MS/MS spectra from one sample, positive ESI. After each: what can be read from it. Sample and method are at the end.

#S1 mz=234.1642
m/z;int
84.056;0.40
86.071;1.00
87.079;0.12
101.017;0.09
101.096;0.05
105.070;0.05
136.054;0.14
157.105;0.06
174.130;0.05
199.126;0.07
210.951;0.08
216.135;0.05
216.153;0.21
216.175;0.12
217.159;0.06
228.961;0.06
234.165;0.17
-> Precursor loses H2O to 216.153. Fragments with one fitting formula: 86.071 C3H8N3+. Ranked ion formulas (unconfirmed): C10H24N3OS+ (76% of fragment height). Retention 2.9 min.

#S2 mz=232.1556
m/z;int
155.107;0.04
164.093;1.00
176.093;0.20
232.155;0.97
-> C12H18N5+; most likely C12H17N5 as [M+H]+. No structure assigned. Estimated probability 0.89. Retention 2.8 min.
Peak assignments: m/z 232.155 precursor | m/z 176.093 C8H10N5+ | m/z 164.093 C7H10N5+

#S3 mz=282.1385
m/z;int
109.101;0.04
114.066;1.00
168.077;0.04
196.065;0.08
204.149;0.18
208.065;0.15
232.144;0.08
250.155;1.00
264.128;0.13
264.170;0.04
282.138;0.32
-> Tentative composition C12H20N5OS+. This scan alone may not settle the call. Estimated probability 0.69. Retention 2.7 min.
Peak assignments: m/z 282.138 precursor | m/z 264.128 C12H18N5S+ | m/z 208.065 C8H10N5S+ | m/z 204.149 C12H18N3+ | m/z 196.065 C7H10N5S+ | m/z 114.066 C4H8N3O+ | m/z 109.101 C8H13+

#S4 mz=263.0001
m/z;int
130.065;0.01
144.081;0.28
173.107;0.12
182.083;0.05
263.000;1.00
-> Not annotated. Retention 2.7 min.

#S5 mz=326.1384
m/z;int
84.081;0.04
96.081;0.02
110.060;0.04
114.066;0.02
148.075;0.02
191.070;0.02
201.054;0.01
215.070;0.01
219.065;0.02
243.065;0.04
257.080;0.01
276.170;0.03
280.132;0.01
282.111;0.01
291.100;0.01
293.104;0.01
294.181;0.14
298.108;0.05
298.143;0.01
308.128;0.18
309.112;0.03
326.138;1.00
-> C19H20NO4+; most likely C19H19NO4 as [M+H]+. No structure assigned. Estimated probability 0.71. Retention 2.9 min.
Peak assignments: m/z 326.138 precursor | m/z 309.112 C19H17O4+ | m/z 308.128 C19H18NO3+ | m/z 298.143 C18H20NO3+ | m/z 298.108 C17H16NO4+ | m/z 291.100 C19H15O3+ | m/z 282.111 C17H16NO3+ | m/z 280.132 C18H18NO2+ | m/z 257.080 C15H13O4+ | m/z 243.065 C14H11O4+ | m/z 219.065 C12H11O4+ | m/z 215.070 C13H11O3+ | m/z 201.054 C12H9O3+ | m/z 191.070 C11H11O3+ | m/z 148.075 C9H10NO+ | m/z 110.060 C6H8NO+ | m/z 96.081 C6H10N+ | m/z 84.081 C5H10N+

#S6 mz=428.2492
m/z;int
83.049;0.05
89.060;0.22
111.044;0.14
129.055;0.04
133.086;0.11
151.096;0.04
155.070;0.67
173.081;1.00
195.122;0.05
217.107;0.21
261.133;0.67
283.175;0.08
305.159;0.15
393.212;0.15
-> [M+NH4]+ of C18H34O10; a weak lead is O=C(O)CCCCC(=O)OCCOCCOCCOCCOCCOCCO or something close to it. Estimated probability 0.52. Retention 2.7 min.
Peak assignments: m/z 393.212 C18H33O9+ | m/z 283.175 C12H27O7+ | m/z 217.107 C10H17O5+ | m/z 195.122 C8H19O5+ | m/z 173.081 C8H13O4+ | m/z 155.070 C8H11O3+ | m/z 151.096 C6H15O4+ | m/z 133.086 C6H13O3+ | m/z 129.055 C6H9O3+ | m/z 111.044 C6H7O2+ | m/z 89.060 C4H9O2+ | m/z 83.049 C5H7O+
Possible structures for C18H34O10 [M+NH4]+ (probability): O=C(O)CCCCC(=O)OCCOCCOCCOCCOCCOCCO, p=38% | not listed, p=62%

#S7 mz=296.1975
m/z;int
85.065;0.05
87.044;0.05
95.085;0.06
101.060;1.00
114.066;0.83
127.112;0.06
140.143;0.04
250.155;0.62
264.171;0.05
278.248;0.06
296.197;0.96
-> Precursor loses C2H6O to 250.155. Ranked ion formulas (unconfirmed): C15H26N3O3+ (87% of fragment height). Top candidate: [M+H]+ of C15H25N3O3. Assuming C15H26N3O3+: assigned ions: 264.171 C14H22N3O2+, 250.155 C13H20N3O2+, 140.143 C9H18N+, 127.112 C8H15O+, 114.066 C4H8N3O+, 101.060 C5H9O2+, 95.085 C7H11+, 87.044 C4H7O2+, 85.065 C5H9O+. Retention 2.9 min.

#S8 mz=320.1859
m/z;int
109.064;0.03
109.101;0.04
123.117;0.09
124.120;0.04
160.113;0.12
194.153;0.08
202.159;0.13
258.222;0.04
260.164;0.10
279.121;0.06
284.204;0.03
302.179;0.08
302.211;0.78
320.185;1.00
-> Tentative composition C18H26NO4+. Retention 2.8 min.

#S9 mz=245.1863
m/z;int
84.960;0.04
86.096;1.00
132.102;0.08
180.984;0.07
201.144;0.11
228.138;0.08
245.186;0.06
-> [M+H]+ of C12H24N2O3; a weak lead is Leucylleucine, CC(C)CC(N)C(=O)NC(CC(C)C)C(=O)O or something close to it. Likely class: Carboxylic acids and derivatives. Estimated probability 0.52. Retention 2.8 min.
Peak assignments: m/z 245.186 precursor | m/z 132.102 C6H14NO2+ | m/z 86.096 C5H12N+
Possible structures for C12H24N2O3 [M+H]+ (probability): Leucylleucine, CC(C)CC(N)C(=O)NC(CC(C)C)C(=O)O, p=52% | H-Leu-Ile-OH, CCC(C)C(NC(=O)C(N)CC(C)C)C(=O)O, p=7% | H-Ile-Leu-OH, CCC(C)C(N)C(=O)NC(CC(C)C)C(=O)O, p=4% | not listed, p=37%

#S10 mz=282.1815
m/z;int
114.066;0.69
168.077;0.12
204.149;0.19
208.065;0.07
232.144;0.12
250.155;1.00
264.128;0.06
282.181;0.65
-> C14H24N3O3+; most likely C14H23N3O3 as [M+H]+. No structure assigned. Estimated probability 0.70. Retention 2.7 min.
Peak assignments: m/z 282.181 precursor | m/z 250.155 C13H20N3O2+ | m/z 232.144 C13H18N3O+ | m/z 204.149 C12H18N3+ | m/z 168.077 C7H10N3O2+ | m/z 114.066 C4H8N3O+

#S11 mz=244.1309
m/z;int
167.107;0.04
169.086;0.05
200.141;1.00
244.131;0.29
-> C13H19NNaO2+; most likely C13H19NO2 as [M+Na]+. No structure assigned. Estimated probability 0.86. Retention 2.8 min.
Peak assignments: m/z 244.131 precursor | m/z 200.141 C12H19NNa+ | m/z 167.107 C10H15O2+
Possible structures for C13H19NO2 [M+Na]+ (probability): Ibuproxam, CC(C)Cc1ccc(C(C)C(=O)NO)cc1, p=19% | not listed, p=81%

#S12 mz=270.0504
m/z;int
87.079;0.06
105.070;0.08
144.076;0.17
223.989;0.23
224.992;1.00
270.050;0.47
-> Precursor loses C2H7N to 224.992. Retention 2.9 min.

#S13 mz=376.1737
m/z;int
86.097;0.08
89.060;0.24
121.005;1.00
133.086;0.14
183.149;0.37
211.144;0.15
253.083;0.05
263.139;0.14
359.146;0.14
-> Precursor loses NH3 to 359.146. Fragments with one fitting formula: 133.086 C6H13O3+, 89.060 C4H9O2+, 86.097 C5H12N+. Retention 2.7 min.

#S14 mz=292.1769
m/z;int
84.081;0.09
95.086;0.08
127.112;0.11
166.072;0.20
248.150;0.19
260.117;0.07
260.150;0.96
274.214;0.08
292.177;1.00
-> Precursor loses CH4O to 260.150. Ranked ion formulas (unconfirmed): C14H22N5O2+ (77% of fragment height). Top candidate: [M+H]+ of C14H21N5O2. Assuming C14H22N5O2+: main product ions: 260.150 C13H18N5O+, 248.150 C12H18N5O+, 166.072 C6H8N5O+, 127.112 C8H15O+, 95.086 C7H11+, 84.081 C5H10N+. Retention 2.7 min.

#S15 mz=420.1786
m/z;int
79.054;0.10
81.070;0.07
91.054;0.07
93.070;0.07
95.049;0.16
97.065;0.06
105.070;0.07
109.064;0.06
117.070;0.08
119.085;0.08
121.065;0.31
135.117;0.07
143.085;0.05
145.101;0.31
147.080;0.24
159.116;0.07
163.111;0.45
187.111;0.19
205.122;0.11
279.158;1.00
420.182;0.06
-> Precursor loses C2H8NO4P to 279.158. Fragments with one fitting formula: 159.116 C12H15+, 145.101 C11H13+, 135.117 C10H15+, 119.085 C9H11+, 117.070 C9H9+, 105.070 C8H9+, 97.065 C6H9O+, 95.049 C6H7O+, 93.070 C7H9+, 91.054 C7H7+, 81.070 C6H9+, 79.054 C6H7+. Ranked ion formulas (unconfirmed): C18H31NO8P+ (100% of fragment height); C19H31ClNO7+ (100% of fragment height). Retention 2.9 min.

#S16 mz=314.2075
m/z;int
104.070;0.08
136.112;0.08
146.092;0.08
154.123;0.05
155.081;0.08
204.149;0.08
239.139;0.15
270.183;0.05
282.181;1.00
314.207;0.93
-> C15H28N3O4+; most likely C15H27N3O4 as [M+H]+. No structure assigned. Estimated probability 0.87. Retention 2.8 min.
Peak assignments: m/z 314.207 precursor | m/z 282.181 C14H24N3O3+ | m/z 239.139 C12H19N2O3+ | m/z 204.149 C12H18N3+ | m/z 155.081 C7H11N2O2+ | m/z 154.123 C9H16NO+ | m/z 146.092 C5H12N3O2+ | m/z 136.112 C9H14N+ | m/z 104.070 C4H10NO2+
Possible structures for C15H27N3O4 [M+H]+ (probability): COCCNC(=O)C1CCCC(NC(C)=O)CN(C)C(=O)C1, p=24% | COC(CN1C(=O)NC2(CCN(CC(C)C)CC2)C1=O)OC, p=4% | not listed, p=72%

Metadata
Organism or sample type: Tunicata
Mass spectrometer: 6545 Q-TOF LC/MS
Study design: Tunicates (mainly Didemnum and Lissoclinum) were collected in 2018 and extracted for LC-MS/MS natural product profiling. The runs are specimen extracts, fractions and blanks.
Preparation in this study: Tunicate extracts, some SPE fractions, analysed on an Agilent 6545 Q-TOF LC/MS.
Method: Agilent 6545 Q-TOF LC/MS
Material: tunicate
Project: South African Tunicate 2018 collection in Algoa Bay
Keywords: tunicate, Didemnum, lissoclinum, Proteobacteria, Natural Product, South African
